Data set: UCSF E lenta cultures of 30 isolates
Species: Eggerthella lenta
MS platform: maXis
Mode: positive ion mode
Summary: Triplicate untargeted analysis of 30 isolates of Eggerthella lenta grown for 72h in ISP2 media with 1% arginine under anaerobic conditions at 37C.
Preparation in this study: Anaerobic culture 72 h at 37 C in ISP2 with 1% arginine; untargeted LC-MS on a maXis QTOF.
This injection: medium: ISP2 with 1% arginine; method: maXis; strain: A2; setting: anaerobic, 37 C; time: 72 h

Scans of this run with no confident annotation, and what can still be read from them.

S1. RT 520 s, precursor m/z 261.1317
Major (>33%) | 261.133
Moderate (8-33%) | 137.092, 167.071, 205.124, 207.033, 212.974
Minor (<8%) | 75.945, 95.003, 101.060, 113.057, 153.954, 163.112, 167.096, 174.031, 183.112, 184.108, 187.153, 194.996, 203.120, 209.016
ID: Small ions: 163.112 C11H15O+. No confident formula. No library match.

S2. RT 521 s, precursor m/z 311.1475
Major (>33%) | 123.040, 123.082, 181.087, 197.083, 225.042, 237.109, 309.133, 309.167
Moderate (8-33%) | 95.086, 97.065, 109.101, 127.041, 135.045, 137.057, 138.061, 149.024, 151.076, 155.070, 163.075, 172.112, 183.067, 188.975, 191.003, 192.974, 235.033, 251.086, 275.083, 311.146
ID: Ion formula probably C14H24NaO6+. This scan alone may not settle the call.

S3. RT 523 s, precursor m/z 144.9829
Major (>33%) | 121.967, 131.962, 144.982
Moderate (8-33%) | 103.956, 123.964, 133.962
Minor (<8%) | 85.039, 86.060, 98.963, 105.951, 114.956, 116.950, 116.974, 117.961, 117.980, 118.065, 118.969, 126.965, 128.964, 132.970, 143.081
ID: Likely inorganic or metal-containing ion. Estimated probability 0.80.

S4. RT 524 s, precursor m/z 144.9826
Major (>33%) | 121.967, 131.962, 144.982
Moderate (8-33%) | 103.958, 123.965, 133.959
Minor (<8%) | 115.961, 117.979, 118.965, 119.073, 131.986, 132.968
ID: Likely inorganic or metal-containing ion. Estimated probability 0.80.

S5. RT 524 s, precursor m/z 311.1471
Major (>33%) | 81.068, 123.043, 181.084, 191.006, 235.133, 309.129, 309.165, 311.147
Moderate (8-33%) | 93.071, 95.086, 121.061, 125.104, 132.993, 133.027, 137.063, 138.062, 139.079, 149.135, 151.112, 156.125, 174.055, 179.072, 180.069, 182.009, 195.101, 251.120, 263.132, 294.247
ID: Ion formula probably C14H24NaO6+. This scan alone may not settle the call.

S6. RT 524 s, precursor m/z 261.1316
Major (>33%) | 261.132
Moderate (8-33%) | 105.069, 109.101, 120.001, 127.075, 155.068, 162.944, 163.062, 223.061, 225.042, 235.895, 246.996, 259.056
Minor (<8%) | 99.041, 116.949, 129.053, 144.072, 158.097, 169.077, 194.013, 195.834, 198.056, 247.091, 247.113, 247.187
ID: Small ions: 109.101 C8H13+. No confident formula. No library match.

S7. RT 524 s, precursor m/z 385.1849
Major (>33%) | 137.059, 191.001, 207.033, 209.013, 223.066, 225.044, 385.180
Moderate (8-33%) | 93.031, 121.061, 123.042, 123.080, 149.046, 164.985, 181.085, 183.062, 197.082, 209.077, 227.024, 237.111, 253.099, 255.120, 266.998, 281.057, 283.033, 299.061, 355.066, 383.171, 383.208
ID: Likely siloxane background ion. Estimated probability 0.95.

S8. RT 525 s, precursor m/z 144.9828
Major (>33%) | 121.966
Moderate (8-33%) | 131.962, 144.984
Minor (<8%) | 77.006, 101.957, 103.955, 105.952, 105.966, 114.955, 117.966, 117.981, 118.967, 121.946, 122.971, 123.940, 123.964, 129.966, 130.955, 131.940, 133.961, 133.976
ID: Likely inorganic or metal-containing ion. Estimated probability 0.80.

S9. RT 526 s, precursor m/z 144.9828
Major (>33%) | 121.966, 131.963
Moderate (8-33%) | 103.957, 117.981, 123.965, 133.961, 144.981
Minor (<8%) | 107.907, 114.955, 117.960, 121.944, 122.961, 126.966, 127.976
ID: Likely inorganic or metal-containing ion. Estimated probability 0.80.

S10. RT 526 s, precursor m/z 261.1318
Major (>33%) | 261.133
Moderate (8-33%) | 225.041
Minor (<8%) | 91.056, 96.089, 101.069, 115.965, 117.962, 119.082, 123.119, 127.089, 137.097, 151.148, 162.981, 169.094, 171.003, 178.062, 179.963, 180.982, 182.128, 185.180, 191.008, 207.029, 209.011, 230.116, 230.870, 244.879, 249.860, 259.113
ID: Small ions: 137.097 C9H13O+. No confident formula. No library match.

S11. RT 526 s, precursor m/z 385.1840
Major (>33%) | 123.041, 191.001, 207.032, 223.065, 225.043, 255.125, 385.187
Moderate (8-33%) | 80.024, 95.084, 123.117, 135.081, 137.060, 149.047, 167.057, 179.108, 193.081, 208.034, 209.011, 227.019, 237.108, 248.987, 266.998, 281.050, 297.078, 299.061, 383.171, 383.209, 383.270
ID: Likely siloxane background ion. Estimated probability 0.95.

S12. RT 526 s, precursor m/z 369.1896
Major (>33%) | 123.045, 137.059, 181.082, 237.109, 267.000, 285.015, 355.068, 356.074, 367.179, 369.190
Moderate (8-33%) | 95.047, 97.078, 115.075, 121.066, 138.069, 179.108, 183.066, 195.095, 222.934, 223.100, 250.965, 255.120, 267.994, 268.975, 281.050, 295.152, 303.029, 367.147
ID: Small ions: 123.045 C7H7O2+. No confident formula. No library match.

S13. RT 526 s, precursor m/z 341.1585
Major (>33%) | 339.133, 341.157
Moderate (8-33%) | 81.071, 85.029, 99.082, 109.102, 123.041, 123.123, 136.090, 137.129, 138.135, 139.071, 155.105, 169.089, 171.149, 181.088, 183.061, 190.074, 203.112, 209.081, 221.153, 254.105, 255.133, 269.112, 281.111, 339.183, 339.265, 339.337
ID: Ion formula probably C15H26NaO7+. This spectrum alone may not be enough to confirm it.

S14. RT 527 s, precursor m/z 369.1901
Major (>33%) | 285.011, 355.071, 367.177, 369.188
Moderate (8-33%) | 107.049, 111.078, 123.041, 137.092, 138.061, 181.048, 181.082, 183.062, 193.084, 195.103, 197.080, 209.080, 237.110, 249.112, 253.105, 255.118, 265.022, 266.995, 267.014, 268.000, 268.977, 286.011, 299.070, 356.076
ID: No confident formula. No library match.

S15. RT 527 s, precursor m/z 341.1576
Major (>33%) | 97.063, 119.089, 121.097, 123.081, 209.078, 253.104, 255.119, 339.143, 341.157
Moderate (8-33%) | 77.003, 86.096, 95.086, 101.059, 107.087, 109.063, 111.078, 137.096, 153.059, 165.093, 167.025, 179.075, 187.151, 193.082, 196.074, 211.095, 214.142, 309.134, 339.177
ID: Small ions: 123.081 C8H11O+, 95.086 C7H11+, 86.096 C5H12N+. Possible markers: 86.096 (leucine or isoleucine immonium). No confident formula. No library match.

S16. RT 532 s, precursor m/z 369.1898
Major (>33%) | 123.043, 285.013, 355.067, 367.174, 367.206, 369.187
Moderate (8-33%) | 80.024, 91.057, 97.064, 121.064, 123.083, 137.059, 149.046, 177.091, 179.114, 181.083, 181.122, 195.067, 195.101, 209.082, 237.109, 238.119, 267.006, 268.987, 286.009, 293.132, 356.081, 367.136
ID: Small ions: 80.024 C3H2N3+. No confident formula. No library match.

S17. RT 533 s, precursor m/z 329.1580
Major (>33%) | 197.080, 255.123 [C13H19O5+ (CH7NaO2 lost)], 329.159 [C14H26NaO7+ (precursor)]
Moderate (8-33%) | 80.024, 94.042 [C6H6O+•], 95.047 [C4H8NaO+], 97.065 [C6H9O+], 111.081 [C7H11O+], 111.116 [C8H15+], 121.063 [C6H10NaO+], 123.045 [C7H7O2+], 123.085, 125.024 [C6H5O3+], 135.124, 137.057 [C6H10NaO2+], 165.091 [C10H13O2+], 180.108, 183.063 [C7H12NaO4+], 239.099, 245.872, 249.182, 263.893, 327.150
Minor (<8%) | 94.873, 137.106, 153.064, 191.109, 195.060
ID: Ion formula probably C14H26NaO7+. This ion alone may not settle the call. Estimated probability 0.62.

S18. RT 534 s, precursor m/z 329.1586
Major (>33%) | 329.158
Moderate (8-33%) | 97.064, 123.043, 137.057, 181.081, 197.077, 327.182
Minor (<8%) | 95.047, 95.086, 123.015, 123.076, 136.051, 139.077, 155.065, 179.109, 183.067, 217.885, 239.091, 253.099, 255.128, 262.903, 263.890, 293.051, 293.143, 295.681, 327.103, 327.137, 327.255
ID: Ion formula probably C14H26NaO7+. This ion alone may not settle the call.

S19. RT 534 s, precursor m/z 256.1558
Major (>33%) | 123.081 [C8H11O+], 137.096 [C9H13O+]
Moderate (8-33%) | 81.070 [C6H9+], 88.077 [C4H10NO+], 95.048, 99.043, 105.069 [C8H9+], 111.081 [C7H11O+], 115.076 [C6H11O2+], 115.955, 133.107, 141.980, 143.073 [C10H9N+•], 152.996, 161.120 [C11H15N+•], 167.108, 178.124, 179.106, 186.103, 191.110, 192.073, 193.121, 195.098, 195.136, 195.175, 211.094, 239.147, 256.156 [C13H22NO4+ (precursor)]
ID: Ion formula probably C13H22NO4+. This scan alone may not settle the call. Estimated probability 0.82.
